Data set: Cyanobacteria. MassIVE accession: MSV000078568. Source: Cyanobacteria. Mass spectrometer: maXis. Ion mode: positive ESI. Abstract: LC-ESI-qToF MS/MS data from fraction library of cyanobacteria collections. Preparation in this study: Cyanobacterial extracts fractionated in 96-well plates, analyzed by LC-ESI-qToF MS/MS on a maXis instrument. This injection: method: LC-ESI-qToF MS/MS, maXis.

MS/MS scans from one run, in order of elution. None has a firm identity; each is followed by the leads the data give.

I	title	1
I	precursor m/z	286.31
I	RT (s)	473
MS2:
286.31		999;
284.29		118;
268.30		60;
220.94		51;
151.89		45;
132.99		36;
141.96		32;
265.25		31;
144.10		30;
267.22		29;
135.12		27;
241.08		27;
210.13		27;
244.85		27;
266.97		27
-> Ion formula probably C18H40NO+. A better scan would help confirm this.

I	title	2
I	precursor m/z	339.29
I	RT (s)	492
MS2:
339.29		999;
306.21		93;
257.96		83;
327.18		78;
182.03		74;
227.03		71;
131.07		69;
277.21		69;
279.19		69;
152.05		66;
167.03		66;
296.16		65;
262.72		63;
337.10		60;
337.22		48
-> Ion formula probably C21H39O3+. This ion alone may not settle the call.

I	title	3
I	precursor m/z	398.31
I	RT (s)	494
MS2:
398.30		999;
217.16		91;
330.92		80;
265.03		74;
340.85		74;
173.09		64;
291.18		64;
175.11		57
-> Ion formula probably C24H41NNaO2+. This ion alone may not settle the call.

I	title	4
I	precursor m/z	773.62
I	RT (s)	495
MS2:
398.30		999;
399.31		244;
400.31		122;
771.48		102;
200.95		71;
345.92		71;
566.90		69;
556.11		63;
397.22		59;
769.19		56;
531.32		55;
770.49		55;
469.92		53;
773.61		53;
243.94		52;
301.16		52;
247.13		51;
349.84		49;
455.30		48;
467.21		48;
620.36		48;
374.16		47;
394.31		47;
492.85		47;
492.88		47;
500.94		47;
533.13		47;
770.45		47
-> Ion formula probably C48H82N2NaO4+. This ion alone may not settle the call. (p = 0.68)

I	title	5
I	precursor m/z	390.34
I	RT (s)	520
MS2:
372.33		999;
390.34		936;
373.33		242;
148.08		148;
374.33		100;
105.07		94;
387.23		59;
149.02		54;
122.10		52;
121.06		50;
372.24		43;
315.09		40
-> Ion C25H44NO2+, likely [M+H]+ of C25H43NO2; structure open. (p = 0.83)

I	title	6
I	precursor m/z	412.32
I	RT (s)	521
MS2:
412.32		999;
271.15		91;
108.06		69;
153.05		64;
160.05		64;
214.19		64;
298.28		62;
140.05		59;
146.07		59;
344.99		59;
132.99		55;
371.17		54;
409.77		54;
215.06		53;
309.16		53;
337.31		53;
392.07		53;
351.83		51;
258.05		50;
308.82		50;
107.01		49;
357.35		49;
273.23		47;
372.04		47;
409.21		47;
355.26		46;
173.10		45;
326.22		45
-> The ion is C25H43NNaO2+. This ion alone may not settle the call.

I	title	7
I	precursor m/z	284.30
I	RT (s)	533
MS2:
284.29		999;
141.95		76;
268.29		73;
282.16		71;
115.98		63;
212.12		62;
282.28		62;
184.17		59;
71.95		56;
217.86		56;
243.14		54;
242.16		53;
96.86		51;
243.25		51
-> Ion formula probably C18H38NO+. A better scan would help confirm this.

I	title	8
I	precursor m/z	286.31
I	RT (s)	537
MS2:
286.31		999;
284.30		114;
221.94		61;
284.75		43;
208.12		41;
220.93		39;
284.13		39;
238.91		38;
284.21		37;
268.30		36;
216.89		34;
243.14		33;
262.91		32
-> The ion is C18H40NO+. A better scan would help confirm this.

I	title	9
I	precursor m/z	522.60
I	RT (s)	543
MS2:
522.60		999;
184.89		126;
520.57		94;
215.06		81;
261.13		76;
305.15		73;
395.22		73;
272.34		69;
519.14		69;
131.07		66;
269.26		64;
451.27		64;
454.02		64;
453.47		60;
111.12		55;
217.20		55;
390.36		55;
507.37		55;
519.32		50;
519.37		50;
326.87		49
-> Ion formula probably C36H76N+. A better scan would help confirm this.

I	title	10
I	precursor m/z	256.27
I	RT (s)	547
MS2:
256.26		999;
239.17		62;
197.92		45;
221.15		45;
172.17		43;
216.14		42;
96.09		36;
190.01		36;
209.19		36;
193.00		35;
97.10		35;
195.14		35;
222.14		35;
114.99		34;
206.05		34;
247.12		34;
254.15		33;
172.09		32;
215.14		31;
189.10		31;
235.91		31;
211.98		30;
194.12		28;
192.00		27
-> Ion formula probably C16H34NO+. A better scan would help confirm this.

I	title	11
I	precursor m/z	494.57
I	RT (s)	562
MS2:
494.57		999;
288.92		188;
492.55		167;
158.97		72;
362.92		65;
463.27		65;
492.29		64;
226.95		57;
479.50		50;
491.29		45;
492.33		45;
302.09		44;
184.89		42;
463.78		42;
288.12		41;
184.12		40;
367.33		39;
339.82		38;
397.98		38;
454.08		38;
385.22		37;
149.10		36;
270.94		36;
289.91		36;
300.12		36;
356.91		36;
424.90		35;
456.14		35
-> Ion formula probably C34H72N+. A better scan would help confirm this.

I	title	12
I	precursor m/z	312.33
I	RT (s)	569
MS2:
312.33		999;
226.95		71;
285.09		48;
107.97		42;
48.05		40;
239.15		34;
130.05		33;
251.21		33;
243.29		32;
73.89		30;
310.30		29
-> Ion formula probably C20H42NO+. A better scan would help confirm this.

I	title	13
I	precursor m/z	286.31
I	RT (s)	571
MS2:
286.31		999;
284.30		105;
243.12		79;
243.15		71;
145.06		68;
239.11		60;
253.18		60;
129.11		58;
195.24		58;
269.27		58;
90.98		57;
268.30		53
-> Ion formula probably C18H40NO+. A better scan would help confirm this.

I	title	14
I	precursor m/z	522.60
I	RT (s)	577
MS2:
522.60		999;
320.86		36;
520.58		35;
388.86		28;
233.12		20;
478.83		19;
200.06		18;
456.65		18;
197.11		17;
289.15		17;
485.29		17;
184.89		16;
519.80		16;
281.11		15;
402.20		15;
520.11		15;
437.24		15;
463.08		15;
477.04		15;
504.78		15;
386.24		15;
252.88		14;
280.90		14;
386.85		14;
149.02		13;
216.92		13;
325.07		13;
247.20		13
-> Ion formula probably C36H76N+. A better scan would help confirm this.

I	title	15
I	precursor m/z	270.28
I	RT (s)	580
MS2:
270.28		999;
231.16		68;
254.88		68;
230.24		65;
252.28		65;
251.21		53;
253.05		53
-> Ion formula probably C17H36NO+. A better scan would help confirm this.

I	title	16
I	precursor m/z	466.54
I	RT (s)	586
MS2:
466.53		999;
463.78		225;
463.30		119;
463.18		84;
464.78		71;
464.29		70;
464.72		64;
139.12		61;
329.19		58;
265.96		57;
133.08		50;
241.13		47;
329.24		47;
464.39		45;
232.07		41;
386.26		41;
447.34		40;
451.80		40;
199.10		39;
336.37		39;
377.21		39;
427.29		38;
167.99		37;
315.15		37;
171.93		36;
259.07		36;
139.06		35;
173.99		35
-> Ion formula probably C32H68N+. A better scan would help confirm this.

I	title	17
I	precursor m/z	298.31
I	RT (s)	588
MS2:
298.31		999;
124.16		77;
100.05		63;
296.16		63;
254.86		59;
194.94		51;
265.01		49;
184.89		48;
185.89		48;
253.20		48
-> Ion formula probably C19H40NO+. A better scan would help confirm this.

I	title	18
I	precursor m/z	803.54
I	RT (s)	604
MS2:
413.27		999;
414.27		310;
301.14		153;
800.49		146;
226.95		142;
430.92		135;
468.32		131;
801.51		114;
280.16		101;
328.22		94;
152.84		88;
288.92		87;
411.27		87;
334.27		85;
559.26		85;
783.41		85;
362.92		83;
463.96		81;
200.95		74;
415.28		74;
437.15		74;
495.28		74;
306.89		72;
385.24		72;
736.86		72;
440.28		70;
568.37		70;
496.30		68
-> Ion formula probably C48H76NaO8+. (p = 0.90)

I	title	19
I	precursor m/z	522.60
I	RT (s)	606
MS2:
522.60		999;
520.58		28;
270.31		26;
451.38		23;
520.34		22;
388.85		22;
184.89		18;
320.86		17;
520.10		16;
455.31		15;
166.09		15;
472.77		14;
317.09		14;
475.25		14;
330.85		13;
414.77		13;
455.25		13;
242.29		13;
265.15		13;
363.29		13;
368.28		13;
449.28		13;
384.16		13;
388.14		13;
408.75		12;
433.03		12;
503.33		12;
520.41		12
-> Ion formula probably C36H76N+. A better scan would help confirm this.
